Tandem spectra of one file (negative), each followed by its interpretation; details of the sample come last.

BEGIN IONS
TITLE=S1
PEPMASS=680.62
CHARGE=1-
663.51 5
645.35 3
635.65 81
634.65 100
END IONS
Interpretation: Reads as inorganic or metal-containing ion. Confidence 0.65. Retention time: 6177 s. CE 35.

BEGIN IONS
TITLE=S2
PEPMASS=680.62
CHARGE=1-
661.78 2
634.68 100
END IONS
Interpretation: Reads as inorganic or metal-containing ion. Confidence 0.65. Retention time: 6200 s. CE 35.

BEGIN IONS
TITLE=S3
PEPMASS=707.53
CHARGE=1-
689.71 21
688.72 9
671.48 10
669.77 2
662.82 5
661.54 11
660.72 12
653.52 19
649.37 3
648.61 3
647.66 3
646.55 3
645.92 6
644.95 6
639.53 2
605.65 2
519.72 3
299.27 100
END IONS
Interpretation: Best ion formula, uncertain: C37H76N2O8P-. Retention time: 6163 s. CE 35.

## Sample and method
Listed for the study as a whole: food metagenome, blank sample
Acquired on: LTQ-FT (Thermo Fisher Scientific)
Run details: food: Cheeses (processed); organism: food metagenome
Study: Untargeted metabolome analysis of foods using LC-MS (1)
